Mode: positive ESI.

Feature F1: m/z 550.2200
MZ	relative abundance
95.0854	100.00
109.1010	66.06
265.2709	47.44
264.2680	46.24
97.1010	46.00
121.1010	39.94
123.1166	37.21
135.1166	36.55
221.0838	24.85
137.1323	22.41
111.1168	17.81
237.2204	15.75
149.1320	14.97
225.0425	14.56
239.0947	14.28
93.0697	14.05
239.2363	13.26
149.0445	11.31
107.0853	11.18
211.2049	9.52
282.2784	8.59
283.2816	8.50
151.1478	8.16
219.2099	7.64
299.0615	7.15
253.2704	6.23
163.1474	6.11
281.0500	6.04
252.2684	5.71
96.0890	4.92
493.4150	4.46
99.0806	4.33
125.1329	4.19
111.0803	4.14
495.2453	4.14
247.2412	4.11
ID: Likely siloxane background ion. A better scan would help confirm this. Elutes at 58.3 min.

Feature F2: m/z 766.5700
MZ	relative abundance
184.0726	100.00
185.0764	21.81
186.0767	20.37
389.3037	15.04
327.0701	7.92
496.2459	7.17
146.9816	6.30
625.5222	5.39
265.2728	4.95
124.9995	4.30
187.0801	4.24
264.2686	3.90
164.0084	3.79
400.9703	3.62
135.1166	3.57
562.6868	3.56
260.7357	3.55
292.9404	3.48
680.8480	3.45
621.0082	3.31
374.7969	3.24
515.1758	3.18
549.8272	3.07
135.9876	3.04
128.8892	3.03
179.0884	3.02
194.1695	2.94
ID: Best ion formula, uncertain: C44H81NO7P+. Elutes at 58.4 min.
Assigned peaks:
124.9995 C2H6O4P+
184.0726 C5H15NO4P+
389.3037 C25H41O3+

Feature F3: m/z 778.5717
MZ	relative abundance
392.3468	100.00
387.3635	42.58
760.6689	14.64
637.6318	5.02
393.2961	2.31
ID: The ion is C45H81NO7P+. A better scan would help confirm this. Elutes at 58.5 min.

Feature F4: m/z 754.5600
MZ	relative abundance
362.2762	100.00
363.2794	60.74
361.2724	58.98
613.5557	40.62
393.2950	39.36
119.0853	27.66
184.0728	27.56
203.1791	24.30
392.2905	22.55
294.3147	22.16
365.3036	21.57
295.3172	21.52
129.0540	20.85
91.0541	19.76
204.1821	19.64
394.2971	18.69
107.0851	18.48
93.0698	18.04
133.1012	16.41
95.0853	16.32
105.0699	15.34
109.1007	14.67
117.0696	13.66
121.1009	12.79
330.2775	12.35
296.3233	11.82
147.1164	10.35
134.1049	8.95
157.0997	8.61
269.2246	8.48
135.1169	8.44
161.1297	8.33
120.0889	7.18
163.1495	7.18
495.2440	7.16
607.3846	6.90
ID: Fragments with one fitting formula: 147.1164 C11H15+, 135.1169 C10H15+, 133.1012 C10H13+, 121.1009 C9H13+, 119.0853 C9H11+, 117.0696 C9H9+, 109.1007 C8H13+, 107.0851 C8H11+, 105.0699 C8H9+, 95.0853 C7H11+, 93.0698 C7H9+, 91.0541 C7H7+. Commonly read as 91.0541 (benzyl or tropylium), though other structures fit. No confident formula. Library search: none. Elutes at 58.5 min.

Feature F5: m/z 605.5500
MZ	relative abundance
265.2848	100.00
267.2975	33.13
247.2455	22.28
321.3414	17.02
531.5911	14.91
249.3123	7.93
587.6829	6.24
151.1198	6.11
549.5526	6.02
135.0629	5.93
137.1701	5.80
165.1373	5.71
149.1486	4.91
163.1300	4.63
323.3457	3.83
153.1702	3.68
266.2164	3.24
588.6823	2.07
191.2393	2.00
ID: The ion is C39H73O4+. A better scan would help confirm this. Much of the strong signal is not assigned to this ion. Elutes at 58.6 min.

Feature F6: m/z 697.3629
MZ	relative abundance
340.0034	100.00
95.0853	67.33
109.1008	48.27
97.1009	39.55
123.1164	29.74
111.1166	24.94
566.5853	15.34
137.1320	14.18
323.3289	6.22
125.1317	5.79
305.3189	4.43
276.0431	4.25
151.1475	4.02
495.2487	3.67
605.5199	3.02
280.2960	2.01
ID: Fragments with one fitting formula: 137.1320 C10H17+, 125.1317 C9H17+, 123.1164 C9H15+, 111.1166 C8H15+, 109.1008 C8H13+, 97.1009 C7H13+, 95.0853 C7H11+. No confident formula. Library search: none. Elutes at 58.8 min.

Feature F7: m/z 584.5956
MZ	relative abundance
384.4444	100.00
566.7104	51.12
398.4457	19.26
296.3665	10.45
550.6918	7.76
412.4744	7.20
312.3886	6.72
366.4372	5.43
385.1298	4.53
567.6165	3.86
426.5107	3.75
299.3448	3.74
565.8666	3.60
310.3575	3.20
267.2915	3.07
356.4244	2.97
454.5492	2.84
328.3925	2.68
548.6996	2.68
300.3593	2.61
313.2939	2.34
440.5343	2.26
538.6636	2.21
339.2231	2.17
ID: Best ion formula, uncertain: C37H78NO3+. A better scan would help confirm this. Elutes at 59.1 min.

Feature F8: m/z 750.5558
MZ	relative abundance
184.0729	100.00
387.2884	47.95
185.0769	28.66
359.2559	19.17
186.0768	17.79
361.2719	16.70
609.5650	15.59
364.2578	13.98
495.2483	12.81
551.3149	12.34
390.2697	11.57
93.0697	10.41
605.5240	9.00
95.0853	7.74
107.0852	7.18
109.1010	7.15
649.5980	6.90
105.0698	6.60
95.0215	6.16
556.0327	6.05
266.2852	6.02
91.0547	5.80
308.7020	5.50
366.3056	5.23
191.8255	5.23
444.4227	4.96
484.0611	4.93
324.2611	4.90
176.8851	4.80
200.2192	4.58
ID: Fragments with one fitting formula: 109.1010 C8H13+, 107.0852 C8H11+, 105.0698 C8H9+, 95.0853 C7H11+, 93.0697 C7H9+, 91.0547 C7H7+. No confident formula. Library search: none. Elutes at 59.2 min.

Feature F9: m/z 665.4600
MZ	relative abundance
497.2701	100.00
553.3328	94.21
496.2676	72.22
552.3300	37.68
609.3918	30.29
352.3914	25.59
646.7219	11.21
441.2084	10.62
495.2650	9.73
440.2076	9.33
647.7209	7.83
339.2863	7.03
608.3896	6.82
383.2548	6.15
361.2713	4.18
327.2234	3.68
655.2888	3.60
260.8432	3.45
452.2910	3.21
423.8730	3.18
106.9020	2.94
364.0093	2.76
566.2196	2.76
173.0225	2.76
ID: Best ion formula, uncertain: C42H64O4P+. What was isolated is the M+2 isotope of that ion. Elutes at 59.2 min.

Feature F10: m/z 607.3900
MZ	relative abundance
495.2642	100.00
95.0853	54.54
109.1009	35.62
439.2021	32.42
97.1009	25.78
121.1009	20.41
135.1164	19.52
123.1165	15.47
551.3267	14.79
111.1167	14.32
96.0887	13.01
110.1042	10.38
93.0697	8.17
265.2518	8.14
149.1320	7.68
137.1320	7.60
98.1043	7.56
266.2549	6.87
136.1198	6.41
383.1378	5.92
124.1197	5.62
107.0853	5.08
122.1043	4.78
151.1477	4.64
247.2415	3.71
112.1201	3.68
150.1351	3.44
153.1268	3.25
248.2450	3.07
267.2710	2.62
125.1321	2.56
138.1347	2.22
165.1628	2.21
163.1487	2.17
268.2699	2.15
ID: C38H56O4P+; most likely C38H55O4P as [M+H]+. No structure assigned. Elutes at 59.2 min.
Structure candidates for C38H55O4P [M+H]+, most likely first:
15% CC(C)(C)c1ccc(OP(=O)(Oc2ccc(C(C)(C)C)cc2C(C)(C)C)Oc2ccc(C(C)(C)C)cc2C(C)(C)C)cc1 (in silico)
6% (2-tert-butylphenyl) bis(2,4-ditert-butylphenyl) phosphate, CC(C)(C)c1ccc(OP(=O)(Oc2ccccc2C(C)(C)C)Oc2ccc(C(C)(C)C)cc2C(C)(C)C)c(C(C)(C)C)c1
79% not listed
Assigned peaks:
93.0697 C7H9+
95.0853 C7H11+
97.1009 C7H13+
107.0853 C8H11+
109.1009 C8H13+
111.1167 C8H15+
121.1009 C9H13+
123.1165 C9H15+
135.1164 C10H15+
137.1320 C10H17+
149.1320 C11H17+
151.1477 C11H19+
265.2518 C18H33O+
383.1378 C22H24O4P+
439.2021 C26H32O4P+
495.2642 C30H40O4P+
551.3267 C34H48O4P+ (loss of C4H8)

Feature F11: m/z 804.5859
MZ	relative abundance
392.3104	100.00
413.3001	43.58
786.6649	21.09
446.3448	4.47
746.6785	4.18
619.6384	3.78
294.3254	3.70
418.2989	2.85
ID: The ion is C47H83NO7P+. A better scan would help confirm this. Elutes at 59.4 min.

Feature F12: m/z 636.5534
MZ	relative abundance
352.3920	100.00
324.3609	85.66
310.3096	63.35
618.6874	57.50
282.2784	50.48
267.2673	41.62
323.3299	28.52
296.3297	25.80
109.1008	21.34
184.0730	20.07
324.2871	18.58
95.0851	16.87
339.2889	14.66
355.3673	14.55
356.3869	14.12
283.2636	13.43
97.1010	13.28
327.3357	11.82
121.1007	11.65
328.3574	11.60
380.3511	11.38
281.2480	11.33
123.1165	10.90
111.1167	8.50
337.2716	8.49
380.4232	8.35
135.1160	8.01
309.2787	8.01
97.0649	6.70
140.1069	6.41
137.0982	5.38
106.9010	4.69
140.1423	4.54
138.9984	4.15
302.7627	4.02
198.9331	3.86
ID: Best ion formula, uncertain: C39H74NO5+. Elutes at 59.4 min.
Assigned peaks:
95.0851 C7H11+
97.0649 C6H9O+
97.1010 C7H13+
109.1008 C8H13+
111.1167 C8H15+
121.1007 C9H13+
123.1165 C9H15+
135.1160 C10H15+
184.0730 C9H12O4+•
267.2673 C18H35O+
281.2480 C18H33O2+
282.2784 C18H36NO+
283.2636 C18H35O2+
296.3297 C20H42N+
309.2787 C20H37O2+
310.3096 C20H40NO+
323.3299 C22H43O+
324.2871 C20H38NO2+
324.3609 C22H46N+
328.3574 C21H46NO+
337.2716 C21H37O3+
339.2889 C21H39O3+
352.3920 C24H50N+
356.3869 C23H50NO+
380.3511 C24H46NO2+
380.4232 C26H54N+

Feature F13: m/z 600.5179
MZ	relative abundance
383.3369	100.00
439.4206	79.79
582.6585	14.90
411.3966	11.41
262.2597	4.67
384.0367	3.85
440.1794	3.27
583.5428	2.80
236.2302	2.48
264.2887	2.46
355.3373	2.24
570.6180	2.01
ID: The ion is C35H70NO6+. A better scan would help confirm this. Elutes at 59.5 min.

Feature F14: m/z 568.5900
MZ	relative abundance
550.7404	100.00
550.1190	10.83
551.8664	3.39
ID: Likely inorganic or metal-containing ion. Elutes at 59.5 min.

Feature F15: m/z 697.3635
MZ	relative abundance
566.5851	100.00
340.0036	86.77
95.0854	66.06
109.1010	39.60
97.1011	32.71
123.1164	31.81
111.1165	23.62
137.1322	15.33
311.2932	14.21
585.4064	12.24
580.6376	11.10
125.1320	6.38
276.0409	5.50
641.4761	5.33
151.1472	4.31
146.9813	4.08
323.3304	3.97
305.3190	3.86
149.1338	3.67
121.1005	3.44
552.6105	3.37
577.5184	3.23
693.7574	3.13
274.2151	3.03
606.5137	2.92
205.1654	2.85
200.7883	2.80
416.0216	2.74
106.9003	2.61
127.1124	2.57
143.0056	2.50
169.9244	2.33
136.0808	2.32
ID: Fragments with one fitting formula: 137.1322 C10H17+, 125.1320 C9H17+, 123.1164 C9H15+, 111.1165 C8H15+, 109.1010 C8H13+, 97.1011 C7H13+, 95.0854 C7H11+. No confident formula. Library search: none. Elutes at 59.8 min.

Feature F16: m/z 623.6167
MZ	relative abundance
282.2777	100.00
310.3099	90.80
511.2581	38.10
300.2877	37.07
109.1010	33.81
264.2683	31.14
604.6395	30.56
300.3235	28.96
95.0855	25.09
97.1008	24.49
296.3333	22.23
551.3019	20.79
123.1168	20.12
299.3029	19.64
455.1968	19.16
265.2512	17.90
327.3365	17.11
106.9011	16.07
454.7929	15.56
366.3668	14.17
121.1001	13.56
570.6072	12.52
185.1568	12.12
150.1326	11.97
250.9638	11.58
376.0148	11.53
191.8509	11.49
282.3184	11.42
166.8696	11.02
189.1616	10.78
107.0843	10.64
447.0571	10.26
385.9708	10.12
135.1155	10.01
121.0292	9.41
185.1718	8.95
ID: Best ion formula, uncertain: C38H79N4O2+. Elutes at 60.0 min.
Structure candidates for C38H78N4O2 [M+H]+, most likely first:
38% CCCCCCCCCCCCCCCC(=O)NCCNCCNCCNC(=O)CCCCCCCCCCCCCCC
62% not listed
Assigned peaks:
95.0855 C7H11+
97.1008 C7H13+
107.0843 C8H11+
109.1010 C8H13+
121.1001 C9H13+
123.1168 C9H15+
264.2683 C18H34N+
265.2512 C18H33O+
282.2777 C18H36NO+
310.3099 C20H40NO+
327.3365 C20H43N2O+

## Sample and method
Organism: Homo sapiens
Mass spectrometer: LTQ Orbitrap Velos
Treatment: mock infection (control)
Time: 48 h
Material: primary lung fibroblasts
Method: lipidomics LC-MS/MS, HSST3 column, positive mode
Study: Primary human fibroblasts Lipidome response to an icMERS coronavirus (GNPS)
